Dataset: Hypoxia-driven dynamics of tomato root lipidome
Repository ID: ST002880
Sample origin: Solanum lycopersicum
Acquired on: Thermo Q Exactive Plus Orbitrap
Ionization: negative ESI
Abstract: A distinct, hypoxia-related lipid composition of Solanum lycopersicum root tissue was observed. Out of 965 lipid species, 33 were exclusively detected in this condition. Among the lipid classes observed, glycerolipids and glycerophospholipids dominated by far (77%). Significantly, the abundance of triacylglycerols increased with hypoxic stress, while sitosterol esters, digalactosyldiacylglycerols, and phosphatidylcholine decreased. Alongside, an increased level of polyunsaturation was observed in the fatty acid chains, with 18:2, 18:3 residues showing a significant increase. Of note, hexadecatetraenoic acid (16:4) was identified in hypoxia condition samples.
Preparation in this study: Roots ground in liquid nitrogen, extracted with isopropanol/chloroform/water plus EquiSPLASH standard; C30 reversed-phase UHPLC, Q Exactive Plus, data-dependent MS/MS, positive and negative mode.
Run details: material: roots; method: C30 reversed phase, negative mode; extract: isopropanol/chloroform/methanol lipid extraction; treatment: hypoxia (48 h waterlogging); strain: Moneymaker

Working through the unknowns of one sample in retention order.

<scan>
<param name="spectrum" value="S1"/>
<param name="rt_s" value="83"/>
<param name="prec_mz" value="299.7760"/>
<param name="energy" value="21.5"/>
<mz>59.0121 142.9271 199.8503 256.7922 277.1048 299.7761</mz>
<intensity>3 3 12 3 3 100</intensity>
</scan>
Likely inorganic or metal-containing ion. Estimated probability 0.65.

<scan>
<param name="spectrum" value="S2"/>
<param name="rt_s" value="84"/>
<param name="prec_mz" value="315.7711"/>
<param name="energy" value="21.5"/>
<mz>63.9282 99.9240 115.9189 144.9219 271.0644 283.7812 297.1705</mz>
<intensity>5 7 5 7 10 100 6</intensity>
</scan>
Likely inorganic or metal-containing ion. Estimated probability 0.80.

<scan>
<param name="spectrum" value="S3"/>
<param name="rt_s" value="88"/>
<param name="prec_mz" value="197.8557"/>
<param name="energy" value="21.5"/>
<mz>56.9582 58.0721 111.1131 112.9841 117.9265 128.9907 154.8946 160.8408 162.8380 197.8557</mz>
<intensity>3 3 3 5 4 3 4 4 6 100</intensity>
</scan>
Likely inorganic or metal-containing ion. Estimated probability 0.65.

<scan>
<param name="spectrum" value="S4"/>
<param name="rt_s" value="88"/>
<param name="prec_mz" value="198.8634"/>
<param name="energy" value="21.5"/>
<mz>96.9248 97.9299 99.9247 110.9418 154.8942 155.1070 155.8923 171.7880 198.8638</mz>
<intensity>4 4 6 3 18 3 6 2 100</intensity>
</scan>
Likely inorganic or metal-containing ion. Estimated probability 0.80.

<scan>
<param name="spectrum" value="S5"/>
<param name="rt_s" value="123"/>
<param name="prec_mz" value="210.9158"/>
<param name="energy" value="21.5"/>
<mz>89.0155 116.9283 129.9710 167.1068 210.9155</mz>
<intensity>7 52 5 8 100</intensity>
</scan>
Likely inorganic or metal-containing ion. Estimated probability 0.65.

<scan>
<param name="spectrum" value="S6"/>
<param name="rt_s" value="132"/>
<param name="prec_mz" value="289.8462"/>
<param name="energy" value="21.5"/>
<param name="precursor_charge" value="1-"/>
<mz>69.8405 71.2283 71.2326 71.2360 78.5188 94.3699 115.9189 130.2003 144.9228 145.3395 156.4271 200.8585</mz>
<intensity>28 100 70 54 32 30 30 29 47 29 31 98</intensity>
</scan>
Likely inorganic or metal-containing ion. Estimated probability 0.80.

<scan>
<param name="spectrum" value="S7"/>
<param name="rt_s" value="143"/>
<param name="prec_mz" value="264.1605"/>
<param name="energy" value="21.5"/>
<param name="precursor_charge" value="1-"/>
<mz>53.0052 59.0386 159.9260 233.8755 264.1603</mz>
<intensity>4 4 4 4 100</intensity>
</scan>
Ion formula probably C15H22NO3-.

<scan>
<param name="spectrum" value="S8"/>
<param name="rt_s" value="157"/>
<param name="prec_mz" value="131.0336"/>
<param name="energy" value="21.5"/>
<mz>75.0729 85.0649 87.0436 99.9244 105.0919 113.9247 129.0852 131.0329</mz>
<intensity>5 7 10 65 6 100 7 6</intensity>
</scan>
Not annotated. The spectrum may be mixed.
